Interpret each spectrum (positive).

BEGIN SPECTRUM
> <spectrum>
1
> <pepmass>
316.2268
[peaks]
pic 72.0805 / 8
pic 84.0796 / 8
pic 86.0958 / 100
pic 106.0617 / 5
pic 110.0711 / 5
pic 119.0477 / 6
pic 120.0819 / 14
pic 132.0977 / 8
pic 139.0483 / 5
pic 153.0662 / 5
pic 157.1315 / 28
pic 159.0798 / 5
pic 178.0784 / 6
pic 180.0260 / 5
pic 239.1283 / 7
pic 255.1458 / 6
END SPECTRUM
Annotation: Best ion formula, uncertain: C15H30N3O4+. A better scan would help confirm this. Estimated probability 0.59. Retention 3.0 min.
Assigned peaks: 72.0805 C4H10N+; 84.0796 C5H10N+; 86.0958 C5H12N+; 110.0711 C5H8N3+; 119.0477 C8H7O+; 120.0819 C8H10N+; 139.0483 C6H7N2O2+; 153.0662 C7H9N2O2+; 157.1315 C8H17N2O+; 159.0798 C11H11O+

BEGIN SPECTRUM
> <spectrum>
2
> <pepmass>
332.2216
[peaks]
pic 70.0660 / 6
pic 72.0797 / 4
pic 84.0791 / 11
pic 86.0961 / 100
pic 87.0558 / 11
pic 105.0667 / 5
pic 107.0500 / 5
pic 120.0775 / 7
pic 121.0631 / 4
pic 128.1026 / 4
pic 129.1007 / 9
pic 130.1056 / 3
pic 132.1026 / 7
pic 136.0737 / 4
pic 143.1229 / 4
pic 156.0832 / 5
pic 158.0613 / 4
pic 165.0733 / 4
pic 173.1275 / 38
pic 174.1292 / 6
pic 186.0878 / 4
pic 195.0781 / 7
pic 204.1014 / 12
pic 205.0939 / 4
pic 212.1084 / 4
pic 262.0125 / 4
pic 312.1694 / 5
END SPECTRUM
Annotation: C15H30N3O5+; most likely C15H29N3O5 as [M+H]+. No structure assigned. A better scan would help confirm this. Estimated probability 0.85. Retention 3.0 min.
Assigned peaks: 70.0660 C4H8N+; 84.0791 C5H10N+; 86.0961 C5H12N+; 87.0558 C3H7N2O+; 105.0667 C3H9N2O2+; 107.0500 C7H7O+; 129.1007 C6H13N2O+; 132.1026 C6H14NO2+; 173.1275 C8H17N2O2+; 204.1014 C12H14NO2+
Possible structures for C15H29N3O5 [M+H]+ (probability): Ser-Ile-Ile, CCC(C)C(NC(=O)C(NC(=O)C(N)CO)C(C)CC)C(=O)O: 0.13; Ser-Ile-Leu, CCC(C)C(NC(=O)C(N)CO)C(=O)NC(CC(C)C)C(=O)O: 0.08; Ser-Leu-Leu, CC(C)CC(NC(=O)C(CC(C)C)NC(=O)C(N)CO)C(=O)O: 0.03; Ser-Leu-Ile, CCC(C)C(NC(=O)C(CC(C)C)NC(=O)C(N)CO)C(=O)O: 0.03; none of these: 0.73

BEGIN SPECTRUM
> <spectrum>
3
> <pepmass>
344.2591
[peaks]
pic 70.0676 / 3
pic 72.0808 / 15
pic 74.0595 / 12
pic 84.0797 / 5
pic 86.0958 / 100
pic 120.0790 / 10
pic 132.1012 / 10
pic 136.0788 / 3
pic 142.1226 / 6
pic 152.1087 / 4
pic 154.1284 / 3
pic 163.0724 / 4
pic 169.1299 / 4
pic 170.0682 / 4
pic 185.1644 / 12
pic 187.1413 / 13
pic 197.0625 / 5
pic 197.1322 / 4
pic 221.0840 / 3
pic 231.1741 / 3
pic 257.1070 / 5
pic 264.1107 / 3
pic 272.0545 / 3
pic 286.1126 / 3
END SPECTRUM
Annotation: Best ion formula, uncertain: C17H34N3O4+. A better scan would help confirm this. Estimated probability 0.63. Retention 3.1 min.
Assigned peaks: 72.0808 C4H10N+; 74.0595 C3H8NO+; 84.0797 C5H10N+; 86.0958 C5H12N+; 120.0790 C8H10N+; 132.1012 C6H14NO2+; 142.1226 C8H16NO+; 185.1644 C10H21N2O+; 187.1413 C9H19N2O2+
Possible structures for C17H33N3O4 [M+H]+ (probability): Leu-Val-Ile, CCC(C)C(NC(=O)C(NC(=O)C(N)CC(C)C)C(C)C)C(=O)O: 0.05; Leu-Ile-Val, CCC(C)C(NC(=O)C(N)CC(C)C)C(=O)NC(C(=O)O)C(C)C: 0.03; Leu-Val-Leu, CC(C)CC(N)C(=O)NC(C(=O)NC(CC(C)C)C(=O)O)C(C)C: 0.03; none of these: 0.89

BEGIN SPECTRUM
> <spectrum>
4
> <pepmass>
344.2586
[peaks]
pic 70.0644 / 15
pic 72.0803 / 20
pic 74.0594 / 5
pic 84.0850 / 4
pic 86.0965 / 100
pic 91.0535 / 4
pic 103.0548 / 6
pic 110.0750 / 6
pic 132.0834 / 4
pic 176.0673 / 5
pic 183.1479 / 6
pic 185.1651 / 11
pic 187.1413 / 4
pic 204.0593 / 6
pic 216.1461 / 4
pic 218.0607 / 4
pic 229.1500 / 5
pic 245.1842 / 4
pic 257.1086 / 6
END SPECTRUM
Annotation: Best ion formula, uncertain: C17H34N3O4+. A better scan would help confirm this. Estimated probability 0.76. Retention 3.1 min.
Assigned peaks: 70.0644 C4H8N+; 72.0803 C4H10N+; 74.0594 C3H8NO+; 86.0965 C5H12N+; 91.0535 C7H7+; 103.0548 C8H7+; 176.0673 C5H10N3O4+; 183.1479 C10H19N2O+; 185.1651 C10H21N2O+; 187.1413 C9H19N2O2+
Possible structures for C17H33N3O4 [M+H]+ (probability): Leu-Val-Ile, CCC(C)C(NC(=O)C(NC(=O)C(N)CC(C)C)C(C)C)C(=O)O: 0.07; Leu-Ile-Val, CCC(C)C(NC(=O)C(N)CC(C)C)C(=O)NC(C(=O)O)C(C)C: 0.04; Leu-Val-Leu, CC(C)CC(N)C(=O)NC(C(=O)NC(CC(C)C)C(=O)O)C(C)C: 0.04; none of these: 0.85

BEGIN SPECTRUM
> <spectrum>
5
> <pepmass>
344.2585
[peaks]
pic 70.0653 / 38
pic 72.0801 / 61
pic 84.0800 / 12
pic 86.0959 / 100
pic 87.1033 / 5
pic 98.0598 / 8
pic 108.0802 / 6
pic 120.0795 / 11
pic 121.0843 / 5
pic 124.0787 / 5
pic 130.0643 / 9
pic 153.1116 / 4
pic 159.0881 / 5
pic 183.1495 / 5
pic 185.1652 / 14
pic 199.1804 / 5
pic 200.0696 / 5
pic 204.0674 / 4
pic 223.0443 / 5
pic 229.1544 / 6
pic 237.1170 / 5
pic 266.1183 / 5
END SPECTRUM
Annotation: Best ion formula, uncertain: C17H34N3O4+. A better scan would help confirm this. Estimated probability 0.74. Retention 3.1 min.
Assigned peaks: 70.0653 C4H8N+; 72.0801 C4H10N+; 84.0800 C5H10N+; 86.0959 C5H12N+; 98.0598 C5H8NO+; 108.0802 C7H10N+; 120.0795 C8H10N+; 130.0643 C9H8N+; 183.1495 C10H19N2O+; 185.1652 C10H21N2O+; 199.1804 C11H23N2O+; 229.1544 C11H21N2O3+
Possible structures for C17H33N3O4 [M+H]+ (probability): Leu-Val-Ile, CCC(C)C(NC(=O)C(NC(=O)C(N)CC(C)C)C(C)C)C(=O)O: 0.06; Leu-Ile-Val, CCC(C)C(NC(=O)C(N)CC(C)C)C(=O)NC(C(=O)O)C(C)C: 0.03; Leu-Val-Leu, CC(C)CC(N)C(=O)NC(C(=O)NC(CC(C)C)C(=O)O)C(C)C: 0.03; none of these: 0.88

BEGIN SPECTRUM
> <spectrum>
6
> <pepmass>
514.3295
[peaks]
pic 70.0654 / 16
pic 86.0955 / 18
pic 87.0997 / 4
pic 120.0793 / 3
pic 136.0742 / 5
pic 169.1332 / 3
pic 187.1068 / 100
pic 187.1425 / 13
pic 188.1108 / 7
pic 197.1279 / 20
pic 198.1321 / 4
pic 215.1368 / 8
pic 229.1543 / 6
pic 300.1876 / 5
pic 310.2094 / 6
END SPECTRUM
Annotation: Best ion formula, uncertain: C24H44N5O7+. Estimated probability 0.67. Retention 3.2 min.
Assigned peaks: 70.0654 C4H8N+; 86.0955 C5H12N+; 136.0742 C8H10NO+; 187.1068 C8H15N2O3+; 187.1425 C9H19N2O2+; 197.1279 C10H17N2O2+; 215.1368 C10H19N2O3+; 229.1543 C11H21N2O3+

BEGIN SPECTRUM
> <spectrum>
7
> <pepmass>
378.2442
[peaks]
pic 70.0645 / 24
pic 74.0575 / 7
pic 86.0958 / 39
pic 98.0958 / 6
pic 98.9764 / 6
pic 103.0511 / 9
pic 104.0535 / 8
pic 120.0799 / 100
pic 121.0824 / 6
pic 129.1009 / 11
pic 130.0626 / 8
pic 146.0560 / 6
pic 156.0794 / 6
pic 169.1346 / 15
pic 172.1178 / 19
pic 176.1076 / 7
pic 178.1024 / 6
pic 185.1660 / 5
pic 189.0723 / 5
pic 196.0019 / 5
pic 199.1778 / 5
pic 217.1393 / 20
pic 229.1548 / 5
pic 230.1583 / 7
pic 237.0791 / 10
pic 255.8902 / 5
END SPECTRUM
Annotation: Best ion formula, uncertain: C20H32N3O4+. A better scan would help confirm this. Estimated probability 0.65. Retention 3.4 min.
Assigned peaks: 70.0645 C4H8N+; 86.0958 C5H12N+; 98.0958 C6H12N+; 103.0511 C3H7N2O2+; 120.0799 C8H10N+; 129.1009 C6H13N2O+; 130.0626 C9H8N+; 146.0560 C4H8N3O3+; 156.0794 C11H10N+; 169.1346 C9H17N2O+; 176.1076 C11H14NO+; 185.1660 C10H21N2O+; 199.1778 C11H23N2O+
Possible structures for C20H31N3O4 [M+H]+ (probability): Val-Leu-Phe, CC(C)CC(NC(=O)C(N)C(C)C)C(=O)NC(Cc1ccccc1)C(=O)O: 0.10; Val-Ile-Phe, CCC(C)C(NC(=O)C(N)C(C)C)C(=O)NC(Cc1ccccc1)C(=O)O: 0.04; none of these: 0.86

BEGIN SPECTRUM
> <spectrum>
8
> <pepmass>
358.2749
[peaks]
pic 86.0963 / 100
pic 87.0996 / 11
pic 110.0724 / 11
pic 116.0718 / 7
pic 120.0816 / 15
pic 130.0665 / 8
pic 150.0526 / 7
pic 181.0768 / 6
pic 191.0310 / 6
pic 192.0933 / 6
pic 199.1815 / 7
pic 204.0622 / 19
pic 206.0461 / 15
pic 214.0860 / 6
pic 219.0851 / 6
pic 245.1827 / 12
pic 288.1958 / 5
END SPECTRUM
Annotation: Best ion formula, uncertain: C18H36N3O4+. A better scan would help confirm this. Estimated probability 0.86. Retention 3.5 min.
Assigned peaks: 86.0963 C5H12N+; 116.0718 C5H10NO2+; 120.0816 C8H10N+; 150.0526 C8H8NO2+; 199.1815 C11H23N2O+; 245.1827 C12H25N2O3+
Possible structures for C18H35N3O4 [M+H]+ (probability): Leu-leu-leu, CC(C)CC(N)C(=O)NC(CC(C)C)C(=O)NC(CC(C)C)C(=O)O: 0.19; Ile-Ile-Ile, CCC(C)C(N)C(=O)NC(C(=O)NC(C(=O)O)C(C)CC)C(C)CC: 0.15; Leu-Ile-Ile, CCC(C)C(NC(=O)C(NC(=O)C(N)CC(C)C)C(C)CC)C(=O)O: 0.04; Leu-Leu-Ile, CCC(C)C(NC(=O)C(CC(C)C)NC(=O)C(N)CC(C)C)C(=O)O: 0.03; Ile-Ile-Leu, CCC(C)C(N)C(=O)NC(C(=O)NC(CC(C)C)C(=O)O)C(C)CC: 0.03; none of these: 0.56

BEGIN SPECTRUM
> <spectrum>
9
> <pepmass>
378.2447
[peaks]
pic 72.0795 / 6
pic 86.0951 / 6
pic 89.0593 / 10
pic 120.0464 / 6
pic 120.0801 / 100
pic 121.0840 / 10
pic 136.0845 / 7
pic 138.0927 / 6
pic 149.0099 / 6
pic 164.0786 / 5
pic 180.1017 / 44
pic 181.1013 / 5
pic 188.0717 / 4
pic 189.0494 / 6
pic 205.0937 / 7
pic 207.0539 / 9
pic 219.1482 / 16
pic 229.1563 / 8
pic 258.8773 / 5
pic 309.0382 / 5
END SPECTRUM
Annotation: C20H32N3O4+; most likely C20H31N3O4 as [M+H]+. No structure assigned. A better scan would help confirm this. Estimated probability 0.73. Retention 3.5 min.
Assigned peaks: 72.0795 C4H10N+; 86.0951 C5H12N+; 120.0801 C8H10N+; 136.0845 C7H10N3+; 180.1017 C10H14NO2+; 181.1013 C14H13+; 188.0717 C11H10NO2+; 205.0937 C11H13N2O2+; 207.0539 C13H7N2O+; 219.1482 C13H19N2O+; 229.1563 C16H21O+
Possible structures for C20H31N3O4 [M+H]+ (probability): Val-Leu-Phe, CC(C)CC(NC(=O)C(N)C(C)C)C(=O)NC(Cc1ccccc1)C(=O)O: 0.13; Val-Ile-Phe, CCC(C)C(NC(=O)C(N)C(C)C)C(=O)NC(Cc1ccccc1)C(=O)O: 0.06; none of these: 0.81

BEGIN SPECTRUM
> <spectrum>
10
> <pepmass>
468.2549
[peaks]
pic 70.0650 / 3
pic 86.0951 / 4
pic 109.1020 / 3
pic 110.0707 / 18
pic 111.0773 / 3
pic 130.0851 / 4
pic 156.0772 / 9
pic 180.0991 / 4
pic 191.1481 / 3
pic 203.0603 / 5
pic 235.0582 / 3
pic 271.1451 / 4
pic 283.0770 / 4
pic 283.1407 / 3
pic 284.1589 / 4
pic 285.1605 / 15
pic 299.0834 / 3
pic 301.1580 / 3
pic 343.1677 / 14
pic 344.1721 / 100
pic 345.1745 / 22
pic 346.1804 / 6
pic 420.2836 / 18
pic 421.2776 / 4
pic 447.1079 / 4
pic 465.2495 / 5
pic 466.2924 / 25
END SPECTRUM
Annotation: Best ion formula, uncertain: C26H34N3O5+. A better scan would help confirm this. Estimated probability 0.63. Retention 3.8 min.
Assigned peaks: 110.0707 C5H8N3+; 343.1677 C24H23O2+

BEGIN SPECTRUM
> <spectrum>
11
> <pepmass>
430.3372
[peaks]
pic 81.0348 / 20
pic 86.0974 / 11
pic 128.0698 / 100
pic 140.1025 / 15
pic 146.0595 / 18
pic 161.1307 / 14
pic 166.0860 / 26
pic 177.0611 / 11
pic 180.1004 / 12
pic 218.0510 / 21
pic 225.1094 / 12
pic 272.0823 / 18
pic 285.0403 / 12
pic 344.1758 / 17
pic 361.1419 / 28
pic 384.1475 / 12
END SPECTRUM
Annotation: Best ion formula, uncertain: C27H44NO3+. A better scan would help confirm this. Estimated probability 0.81. Retention 4.2 min.
Assigned peaks: 81.0348 C5H5O+; 86.0974 C5H12N+; 128.0698 C6H10NO2+; 146.0595 C9H8NO+; 161.1307 C12H17+; 166.0860 C9H12NO2+; 180.1004 C10H14NO2+

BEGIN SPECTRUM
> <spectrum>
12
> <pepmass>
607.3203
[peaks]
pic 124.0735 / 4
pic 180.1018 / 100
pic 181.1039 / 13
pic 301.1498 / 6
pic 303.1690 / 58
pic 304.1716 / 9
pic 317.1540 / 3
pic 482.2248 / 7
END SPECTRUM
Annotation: C33H43N4O7+; most likely C33H42N4O7 as [M+H]+. No structure assigned. Estimated probability 0.89. Retention 4.4 min.
Assigned peaks: 180.1018 C10H14NO2+; 303.1690 C17H23N2O3+

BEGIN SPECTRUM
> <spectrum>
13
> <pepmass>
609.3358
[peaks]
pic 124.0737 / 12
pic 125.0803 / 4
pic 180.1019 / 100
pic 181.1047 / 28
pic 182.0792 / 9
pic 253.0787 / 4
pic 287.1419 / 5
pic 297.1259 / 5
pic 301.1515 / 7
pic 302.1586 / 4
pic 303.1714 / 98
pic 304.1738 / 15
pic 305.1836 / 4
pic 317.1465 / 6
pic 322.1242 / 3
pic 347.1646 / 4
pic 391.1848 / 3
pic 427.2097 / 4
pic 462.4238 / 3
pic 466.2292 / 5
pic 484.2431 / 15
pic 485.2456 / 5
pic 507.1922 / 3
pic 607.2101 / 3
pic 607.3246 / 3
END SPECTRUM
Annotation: C33H45N4O7+; most likely C33H44N4O7 as [M+H]+. No structure assigned. A better scan would help confirm this. Estimated probability 0.72. Retention 4.4 min.
Assigned peaks: 180.1019 C10H14NO2+; 182.0792 C9H12NO3+; 287.1419 C21H19O+; 297.1259 C22H17O+; 427.2097 C25H31O6+; 466.2292 C26H32N3O5+
Possible structures for C33H44N4O7 [M+H]+ (probability): CCC1=C(C)C(Cc2[nH]c(Cc3[nH]c(CC4NC(=O)C(C)=C4CCO)c(C)c3CCC(=O)O)c(CCC(=O)O)c2C)NC1=O: 0.22; CC=C1C(=O)NC(Cc2[nH]c(Cc3[nH]c(=CC4NC(=O)C(C)C4CC)c(=CO)c3CCC(=O)O)c(CCC(=O)O)c2C)C1C: 0.03; CCC1C(=O)NC(Cc2[nH]c(Cc3[nH]c(C=C4NC(=O)C(C)C4CC)c(C)c3CCC(=O)O)c(CCC(=O)O)c2C)C1=CO: 0.03; none of these: 0.72

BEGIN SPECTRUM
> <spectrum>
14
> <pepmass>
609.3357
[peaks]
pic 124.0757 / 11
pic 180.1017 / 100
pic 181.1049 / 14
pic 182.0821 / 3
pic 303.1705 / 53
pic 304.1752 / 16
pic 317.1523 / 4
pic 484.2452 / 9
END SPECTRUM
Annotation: C33H45N4O7+; most likely C33H44N4O7 as [M+H]+. No structure assigned. A better scan would help confirm this. Estimated probability 0.72. Retention 4.4 min.
Assigned peaks: 124.0757 C7H10NO+; 180.1017 C10H14NO2+
Possible structures for C33H44N4O7 [M+H]+ (probability): CCC1=C(C)C(Cc2[nH]c(Cc3[nH]c(CC4NC(=O)C(C)=C4CCO)c(C)c3CCC(=O)O)c(CCC(=O)O)c2C)NC1=O: 0.22; CC=C1C(=O)NC(Cc2[nH]c(Cc3[nH]c(=CC4NC(=O)C(C)C4CC)c(=CO)c3CCC(=O)O)c(CCC(=O)O)c2C)C1C: 0.03; CCC1C(=O)NC(Cc2[nH]c(Cc3[nH]c(C=C4NC(=O)C(C)C4CC)c(C)c3CCC(=O)O)c(CCC(=O)O)c2C)C1=CO: 0.03; none of these: 0.72

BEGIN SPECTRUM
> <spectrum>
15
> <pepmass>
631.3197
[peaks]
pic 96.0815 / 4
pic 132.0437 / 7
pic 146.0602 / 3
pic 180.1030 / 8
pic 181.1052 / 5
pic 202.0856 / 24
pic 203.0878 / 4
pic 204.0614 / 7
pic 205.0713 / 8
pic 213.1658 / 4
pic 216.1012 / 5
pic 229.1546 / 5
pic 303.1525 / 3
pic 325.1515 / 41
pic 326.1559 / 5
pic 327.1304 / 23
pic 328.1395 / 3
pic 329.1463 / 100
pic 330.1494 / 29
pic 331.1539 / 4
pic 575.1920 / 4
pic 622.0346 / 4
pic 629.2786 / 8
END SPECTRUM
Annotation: C33H44N4NaO7+; most likely C33H44N4O7 as [M+Na]+. No structure assigned. This ion alone may not settle the call. Estimated probability 0.71. Retention 4.5 min.
Assigned peaks: 132.0437 C8H6NO+; 180.1030 C10H14NO2+; 202.0856 C12H12NO2+; 216.1012 C13H14NO2+

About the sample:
Source: Homo sapiens
Instrument: maXis
Preparation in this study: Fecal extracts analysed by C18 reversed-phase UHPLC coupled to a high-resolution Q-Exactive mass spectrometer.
Clinical group: ulcerative colitis
Material: feces
Data set: IBD Severity Part 2 Human Samples
